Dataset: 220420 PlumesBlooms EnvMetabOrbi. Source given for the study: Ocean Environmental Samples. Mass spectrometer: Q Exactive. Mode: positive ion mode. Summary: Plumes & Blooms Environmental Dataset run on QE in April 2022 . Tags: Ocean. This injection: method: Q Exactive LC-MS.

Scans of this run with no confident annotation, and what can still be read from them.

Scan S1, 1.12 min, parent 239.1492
peaks = [(87.0442,2.7),(89.0599,100.0,"C4H9O2+ (C6H14O4 lost)"),(133.0861,47.9,"C6H13O3+ (C4H10O3 lost)"),(151.0970,3.5),(177.1135,3.3),(193.0980,2.8),(195.1243,2.4),(203.0817,2.3),(221.0933,8.6),(221.1300,3.7)]
Result: Likely pentaethylene glycol, OCCOCCOCCOCCOCCO (C10H22O6, [M+H]+). Class: Organooxygen compounds.
Candidates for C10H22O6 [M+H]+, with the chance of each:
  0.83 pentaethylene glycol, OCCOCCOCCOCCOCCO
  0.17 something else

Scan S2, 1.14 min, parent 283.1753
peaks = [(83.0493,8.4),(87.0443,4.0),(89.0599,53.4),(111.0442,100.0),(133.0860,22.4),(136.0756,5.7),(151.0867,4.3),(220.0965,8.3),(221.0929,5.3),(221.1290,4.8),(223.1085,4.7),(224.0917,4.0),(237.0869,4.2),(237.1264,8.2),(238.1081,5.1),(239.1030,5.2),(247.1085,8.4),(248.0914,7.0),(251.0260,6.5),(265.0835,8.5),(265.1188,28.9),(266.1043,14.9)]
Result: Fragments with one fitting formula: 136.0756 C8H10NO+, 133.0860 C6H13O3+, 89.0599 C4H9O2+, 83.0493 C5H7O+. Possible markers: 133.0860 (polyethylene glycol unit), 89.0599 (polyethylene glycol unit). Ranked ion formulas (unconfirmed): C12H27O7+ 0.22.

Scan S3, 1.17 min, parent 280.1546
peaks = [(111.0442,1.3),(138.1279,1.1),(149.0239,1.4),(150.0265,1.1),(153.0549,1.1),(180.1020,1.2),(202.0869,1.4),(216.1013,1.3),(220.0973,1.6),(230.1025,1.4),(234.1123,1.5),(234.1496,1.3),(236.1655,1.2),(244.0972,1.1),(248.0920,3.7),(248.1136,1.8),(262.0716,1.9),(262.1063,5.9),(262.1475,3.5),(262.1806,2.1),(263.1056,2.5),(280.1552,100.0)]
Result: Ion formula probably C15H22NO4+.

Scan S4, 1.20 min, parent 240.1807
peaks = [(81.0338,3.9),(85.0287,4.2,"C4H5O2+ (C6H21NO3 lost)"),(89.0599,52.6,"C4H9O2+ (C6H17NO3 lost)"),(90.0634,5.1),(97.0285,4.1,"C5H5O2+ (C5H21NO3 lost)"),(99.0442,20.1,"C5H7O2+ (C5H19NO3 lost)"),(107.0705,4.5,"C4H11O3+ (C6H15NO2 lost)"),(111.0443,12.1,"C6H7O2+ (C4H19NO3 lost)"),(113.0597,5.0,"C6H9O2+ (C4H17NO3 lost)"),(127.0392,8.1),(133.0861,31.2),(141.0549,3.7),(151.0969,5.6,"C6H15O4+ (C4H11NO lost)"),(155.0344,4.7),(159.0653,8.5),(173.0811,5.4),(177.1127,7.1,"C8H17O4+ (C2H9NO lost)"),(195.1231,100.0,"C8H19O5+ (C2H7N lost)"),(222.0759,6.2),(222.1139,3.5),(222.1487,7.5),(223.1082,5.2)]
Result: C10H26NO5+; most likely C10H22O5 as [M+NH4]+. No structure assigned.
Candidates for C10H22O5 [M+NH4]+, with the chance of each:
  0.43 3,6,9,12-Tetraoxatetradecan-1-ol, CCOCCOCCOCCOCCO
  0.57 something else

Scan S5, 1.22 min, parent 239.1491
peaks = [(87.0441,2.7),(89.0599,100.0,"C4H9O2+ (C6H14O4 lost)"),(111.0443,2.4),(129.0549,2.8),(133.0861,46.1,"C6H13O3+ (C4H10O3 lost)"),(139.0392,2.5),(151.0970,3.2),(177.1134,3.3),(193.0979,3.2),(194.0805,2.6),(221.0935,9.1),(221.1295,8.3),(222.0765,2.9)]
Result: Likely pentaethylene glycol, OCCOCCOCCOCCOCCO (C10H22O6, [M+H]+). Class: Organooxygen compounds.
Candidates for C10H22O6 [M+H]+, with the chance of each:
  0.78 pentaethylene glycol, OCCOCCOCCOCCOCCO
  0.22 something else

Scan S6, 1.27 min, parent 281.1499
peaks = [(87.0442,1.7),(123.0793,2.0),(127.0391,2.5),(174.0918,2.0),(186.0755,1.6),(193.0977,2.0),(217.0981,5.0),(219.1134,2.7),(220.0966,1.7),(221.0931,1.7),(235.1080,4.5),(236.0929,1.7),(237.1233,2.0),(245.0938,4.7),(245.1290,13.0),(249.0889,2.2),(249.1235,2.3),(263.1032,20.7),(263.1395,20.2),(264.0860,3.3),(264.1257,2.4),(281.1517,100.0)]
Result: Losses from the precursor: H2O to 263.1395, CH4O to 249.1235, 2 H2O to 245.1290, C2H6O to 235.1080. Fragments with one fitting formula: 127.0391 C6H7O3+, 87.0442 C4H7O2+.

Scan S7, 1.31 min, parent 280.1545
peaks = [(99.0442,1.1,"C5H7O2+ (C10H15NO2 lost)"),(111.0443,1.4,"C6H7O2+ (C9H15NO2 lost)"),(149.0236,1.5,"C8H5O3+ (C7H17NO lost)"),(150.0269,1.3),(153.0546,1.1,"C8H9O3+ (C7H13NO lost)"),(162.0915,1.4,"C10H12NO+ (C5H10O3 lost)"),(164.0704,1.0,"C9H10NO2+ (C6H12O2 lost)"),(190.0865,1.1,"C11H12NO2+ (C4H10O2 lost)"),(202.0868,1.1,"C12H12NO2+ (C3H10O2 lost)"),(216.1389,1.4,"C14H18NO+ (CH2O2 + H2O lost)"),(220.0979,1.4,"C12H14NO3+ (C3H8O lost)"),(220.1330,1.9,"C13H18NO2+ (C2H4O2 lost)"),(234.1132,1.6,"C13H16NO3+ (C2H6O lost)"),(234.1500,1.3,"C14H20NO2+ (CH2O2 lost)"),(235.1086,1.3),(244.0975,1.3),(248.0916,2.4),(262.0710,1.1),(262.1065,5.2),(262.1472,3.1),(263.1014,2.2),(280.1551,100.0,"C15H22NO4+ (precursor)")]
Result: Ion formula probably C15H22NO4+.

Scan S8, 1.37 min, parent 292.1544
peaks = [(84.0809,1.0,"C5H10N+"),(98.0602,1.3,"C5H8NO+ (C11H14O3 lost)"),(99.0442,1.3,"C5H7O2+ (C11H15NO2 lost)"),(111.0444,1.6,"C6H7O2+ (C10H15NO2 lost)"),(139.0756,2.6,"C8H11O2+ (C8H11NO2 lost)"),(195.1229,3.6),(211.0963,1.0,"C11H15O4+ (C5H7N lost)"),(221.0815,1.2,"C12H13O4+ (C4H9N lost)"),(230.1539,1.2,"C15H20NO+ (CH2O3 lost)"),(232.1333,1.1,"C14H18NO2+ (C2H4O2 lost)"),(239.0918,1.4),(246.1129,1.6,"C14H16NO3+ (C2H6O lost)"),(246.1485,1.2,"C15H20NO2+ (CH2O2 lost)"),(257.0659,1.0),(257.1011,1.4),(260.1508,2.2),(274.0740,1.1),(274.1096,3.6),(274.1445,3.5,"C16H20NO3+ (H2O lost)"),(275.1042,1.5),(275.1407,1.3),(292.1554,100.0,"C16H22NO4+ (precursor)")]
Result: Ion formula probably C16H22NO4+.
